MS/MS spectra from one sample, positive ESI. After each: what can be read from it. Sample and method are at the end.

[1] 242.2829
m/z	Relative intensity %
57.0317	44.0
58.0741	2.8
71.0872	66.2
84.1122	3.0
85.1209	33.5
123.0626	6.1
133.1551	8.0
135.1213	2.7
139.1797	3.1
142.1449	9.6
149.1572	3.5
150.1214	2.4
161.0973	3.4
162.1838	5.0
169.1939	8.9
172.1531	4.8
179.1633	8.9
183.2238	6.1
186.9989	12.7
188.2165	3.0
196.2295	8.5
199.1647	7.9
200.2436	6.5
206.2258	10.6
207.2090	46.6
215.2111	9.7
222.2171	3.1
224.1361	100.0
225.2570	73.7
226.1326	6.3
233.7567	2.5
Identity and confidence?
Ion formula C16H36N+; adduct and structure open. tR 1510 s.

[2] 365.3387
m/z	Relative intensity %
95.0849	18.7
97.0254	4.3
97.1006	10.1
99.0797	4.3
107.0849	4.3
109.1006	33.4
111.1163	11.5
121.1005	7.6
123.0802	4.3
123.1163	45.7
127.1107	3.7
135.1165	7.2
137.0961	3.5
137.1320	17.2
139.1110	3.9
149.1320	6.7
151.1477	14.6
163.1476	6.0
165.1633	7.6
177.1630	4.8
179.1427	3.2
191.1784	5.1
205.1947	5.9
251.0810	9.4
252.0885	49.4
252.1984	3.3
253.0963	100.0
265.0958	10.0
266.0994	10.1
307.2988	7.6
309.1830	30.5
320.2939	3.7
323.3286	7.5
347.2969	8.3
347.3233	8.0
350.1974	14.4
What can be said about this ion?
C24H45O2+; most likely C24H44O2 as [M+H]+. No structure assigned. tR 1487 s.

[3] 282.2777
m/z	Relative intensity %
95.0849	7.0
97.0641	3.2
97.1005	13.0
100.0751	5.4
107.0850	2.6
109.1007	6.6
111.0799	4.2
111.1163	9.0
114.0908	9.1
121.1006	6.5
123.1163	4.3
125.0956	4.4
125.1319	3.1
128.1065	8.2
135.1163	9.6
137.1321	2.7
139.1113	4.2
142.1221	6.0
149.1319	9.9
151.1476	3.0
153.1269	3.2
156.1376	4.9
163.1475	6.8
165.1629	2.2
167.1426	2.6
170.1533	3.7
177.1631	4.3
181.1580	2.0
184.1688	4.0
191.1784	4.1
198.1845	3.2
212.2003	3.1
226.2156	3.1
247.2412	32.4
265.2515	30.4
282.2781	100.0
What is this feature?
Tentatively the lipid FA 18:1 amide (C18H35NO, [M+H]+). tR 1517 s.
Peak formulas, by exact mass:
95.0849 = C7H11+
97.0641 = C6H9O+
97.1005 = C7H13+
100.0751 = C5H10NO+
107.0850 = C8H11+
109.1007 = C8H13+
111.0799 = C7H11O+
111.1163 = C8H15+
114.0908 = C6H12NO+
121.1006 = C9H13+
123.1163 = C9H15+
125.0956 = C8H13O+
125.1319 = C9H17+
128.1065 = C7H14NO+
135.1163 = C10H15+
137.1321 = C10H17+
139.1113 = C9H15O+
142.1221 = C8H16NO+
149.1319 = C11H17+
151.1476 = C11H19+
153.1269 = C10H17O+
156.1376 = C9H18NO+
165.1629 = C12H21+
167.1426 = C11H19O+
170.1533 = C10H20NO+
181.1580 = C12H21O+
184.1688 = C11H22NO+ loss of C7H14
198.1845 = C12H24NO+ loss of C6H12
212.2003 = C13H26NO+ loss of C5H10
226.2156 = C14H28NO+ loss of C4H8
247.2412 = C18H31+ loss of H2O + NH3
265.2515 = C18H33O+ loss of NH3
282.2781 = C18H36NO+ (precursor)

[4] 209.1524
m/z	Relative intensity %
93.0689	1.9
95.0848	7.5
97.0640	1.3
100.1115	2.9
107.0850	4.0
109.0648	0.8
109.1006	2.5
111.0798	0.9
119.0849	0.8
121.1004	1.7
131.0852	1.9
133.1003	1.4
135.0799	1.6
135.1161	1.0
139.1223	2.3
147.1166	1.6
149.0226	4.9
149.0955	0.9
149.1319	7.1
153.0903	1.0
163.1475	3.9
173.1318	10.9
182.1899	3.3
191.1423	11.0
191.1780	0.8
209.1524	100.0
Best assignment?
C13H21O2+; most likely C13H20O2 as [M+H]+. No structure assigned. tR 1519 s.
Peak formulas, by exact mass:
93.0689 = C7H9+
95.0848 = C7H11+
97.0640 = C6H9O+
107.0850 = C8H11+
109.0648 = C7H9O+
109.1006 = C8H13+
111.0798 = C7H11O+ loss of C6H10O
119.0849 = C9H11+ loss of C4H10O2
121.1004 = C9H13+ loss of C4H8O2
131.0852 = C10H11+ loss of C3H10O2
133.1003 = C10H13+ loss of C3H8O2
135.0799 = C9H11O+ loss of C4H10O
135.1161 = C10H15+ loss of C3H6O2
147.1166 = C11H15+ loss of C2H6O2
149.0955 = C10H13O+ loss of C3H8O
149.1319 = C11H17+ loss of C2H4O2
153.0903 = C9H13O2+ loss of C4H8
163.1475 = C12H19+ loss of CH2O2
173.1318 = C13H17+ loss of 2 H2O
191.1423 = C13H19O+ loss of H2O
209.1524 = C13H21O2+ (precursor)

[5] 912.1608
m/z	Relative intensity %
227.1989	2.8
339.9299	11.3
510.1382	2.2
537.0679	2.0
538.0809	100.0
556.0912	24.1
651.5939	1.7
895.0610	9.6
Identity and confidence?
[M+H]+ of C27H44N7O20P3S; a weak lead is 3-Hydroxy-3-methylglutaryl-CoA, CC(O)(CC(=O)O)CC(=O)SCCNC(=O)CCNC(=O)C(O)C(C)(C)COP(=O)(O)OP(=O)(O)OCC1OC(n2cnc3c(N)ncnc32)C(O)C1OP(=O)(O)O or something close to it. A better scan would help confirm this. tR 1501 s.
Ranked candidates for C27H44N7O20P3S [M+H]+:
0.24 3-Hydroxy-3-methylglutaryl-CoA, CC(O)(CC(=O)O)CC(=O)SCCNC(=O)CCNC(=O)C(O)C(C)(C)COP(=O)(O)OP(=O)(O)OCC1OC(n2cnc3c(N)ncnc32)C(O)C1OP(=O)(O)O
0.05 3-Hydroxyadipyl-CoA, CC(C)(COP(=O)(O)OP(=O)(O)OCC1OC(n2cnc3c(N)ncnc32)C(O)C1OP(=O)(O)O)C(O)C(=O)NCCC(=O)NCCSC(=O)CC(O)CCC(=O)O
0.71 not listed

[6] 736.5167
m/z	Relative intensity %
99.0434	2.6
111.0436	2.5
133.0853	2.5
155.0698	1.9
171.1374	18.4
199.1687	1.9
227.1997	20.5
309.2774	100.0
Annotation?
C38H74NO12+; most likely C38H70O12 as [M+NH4]+. No structure assigned. tR 1479 s.
Ranked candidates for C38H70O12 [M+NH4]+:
0.20 CCCCCCCCC=CCCCCCCCC(=O)OCCOCCOCCOCCOCCOCCOCCOC(=O)CCCCC(=O)O (in silico)
0.80 not listed
Peak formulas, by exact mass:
171.1374 = C10H19O2+
227.1997 = C14H27O2+
309.2774 = C20H37O2+

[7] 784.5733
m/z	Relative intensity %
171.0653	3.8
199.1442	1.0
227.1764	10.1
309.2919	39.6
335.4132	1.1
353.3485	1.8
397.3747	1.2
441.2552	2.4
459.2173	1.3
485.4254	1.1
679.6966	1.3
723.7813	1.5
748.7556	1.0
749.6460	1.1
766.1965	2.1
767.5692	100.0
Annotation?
Tentative composition C40H82NO13+. A better scan would help confirm this. tR 1478 s.

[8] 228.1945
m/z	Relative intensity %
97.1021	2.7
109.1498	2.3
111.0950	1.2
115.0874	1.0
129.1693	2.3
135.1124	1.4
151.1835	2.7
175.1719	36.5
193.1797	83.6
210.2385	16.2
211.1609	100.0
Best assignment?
Tentative composition C13H26NO2+. A better scan would help confirm this. Some main peaks are unassigned, so the spectrum may be mixed. tR 1500 s.

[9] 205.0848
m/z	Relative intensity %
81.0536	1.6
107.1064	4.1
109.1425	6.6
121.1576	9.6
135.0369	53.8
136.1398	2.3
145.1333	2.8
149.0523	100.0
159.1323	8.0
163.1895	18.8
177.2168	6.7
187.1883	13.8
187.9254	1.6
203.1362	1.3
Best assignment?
Tentative composition C12H13O3+. A better scan would help confirm this. Some main peaks are unassigned, so the spectrum may be mixed. tR 1512 s.

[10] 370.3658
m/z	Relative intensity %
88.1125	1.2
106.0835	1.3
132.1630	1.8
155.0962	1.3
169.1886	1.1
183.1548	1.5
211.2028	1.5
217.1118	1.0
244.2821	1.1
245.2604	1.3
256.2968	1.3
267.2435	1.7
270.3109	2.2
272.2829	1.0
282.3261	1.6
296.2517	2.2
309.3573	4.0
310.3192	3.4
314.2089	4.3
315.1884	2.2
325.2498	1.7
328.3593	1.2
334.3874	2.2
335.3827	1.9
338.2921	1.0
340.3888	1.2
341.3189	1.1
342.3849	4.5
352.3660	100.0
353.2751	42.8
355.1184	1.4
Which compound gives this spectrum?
Tentative composition C23H48NO2+. A better scan would help confirm this. Some main peaks are unassigned, so the spectrum may be mixed. tR 1469 s.

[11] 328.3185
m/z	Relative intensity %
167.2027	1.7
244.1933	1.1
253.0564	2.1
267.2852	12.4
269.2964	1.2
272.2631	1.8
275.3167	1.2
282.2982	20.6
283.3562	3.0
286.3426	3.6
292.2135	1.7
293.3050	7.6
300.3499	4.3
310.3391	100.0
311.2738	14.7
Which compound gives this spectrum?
Tentative composition C20H42NO2+. Some main peaks are unassigned, so the spectrum may be mixed. tR 1519 s.

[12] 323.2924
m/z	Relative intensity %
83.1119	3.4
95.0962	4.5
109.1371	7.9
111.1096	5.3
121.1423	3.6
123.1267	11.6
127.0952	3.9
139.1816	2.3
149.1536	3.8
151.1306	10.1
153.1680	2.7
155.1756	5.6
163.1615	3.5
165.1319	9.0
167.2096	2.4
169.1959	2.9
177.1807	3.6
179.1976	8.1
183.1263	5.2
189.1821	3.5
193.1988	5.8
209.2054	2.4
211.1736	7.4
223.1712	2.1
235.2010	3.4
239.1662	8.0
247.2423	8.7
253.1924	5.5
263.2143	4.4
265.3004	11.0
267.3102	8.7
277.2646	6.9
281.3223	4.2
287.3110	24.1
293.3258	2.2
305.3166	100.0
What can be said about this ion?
Ion formula C21H39O2+; adduct and structure open. A better scan would help confirm this. Some main peaks are unassigned, so the spectrum may be mixed. tR 1487 s.

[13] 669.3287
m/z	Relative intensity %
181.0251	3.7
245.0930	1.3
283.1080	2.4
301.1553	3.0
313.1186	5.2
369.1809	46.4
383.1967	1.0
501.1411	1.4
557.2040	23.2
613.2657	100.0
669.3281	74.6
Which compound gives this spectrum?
Precursor loses C4H8 to 613.2657. Tentative formulas, best first: C41H46N2NaO5+ 0.14. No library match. tR 1472 s.

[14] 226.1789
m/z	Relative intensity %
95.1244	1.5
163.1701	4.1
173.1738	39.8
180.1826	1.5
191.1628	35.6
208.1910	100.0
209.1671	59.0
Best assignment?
Tentative composition C13H24NO2+. A better scan would help confirm this. Some main peaks are unassigned, so the spectrum may be mixed. tR 1506 s.

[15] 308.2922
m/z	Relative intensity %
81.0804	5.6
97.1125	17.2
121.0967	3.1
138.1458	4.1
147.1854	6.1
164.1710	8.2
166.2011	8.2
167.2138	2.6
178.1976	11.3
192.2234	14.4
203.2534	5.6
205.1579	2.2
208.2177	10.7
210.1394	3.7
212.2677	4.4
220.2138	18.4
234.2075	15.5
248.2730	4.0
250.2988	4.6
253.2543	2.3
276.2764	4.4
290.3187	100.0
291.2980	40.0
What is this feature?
Ion formula C20H38NO+; adduct and structure open. A better scan would help confirm this. Some main peaks are unassigned, so the spectrum may be mixed. tR 1515 s.

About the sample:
Species: Homo sapiens
Acquired on: LTQ Orbitrap Velos
Run details: treatment: icMERS-CoV infection; material: primary human microvascular endothelial cells; extract: MPLEx chloroform phase (lipids); time: 48 h; method: lipidomics, positive mode, HSS T3 column, LTQ Orbitrap Velos
Study: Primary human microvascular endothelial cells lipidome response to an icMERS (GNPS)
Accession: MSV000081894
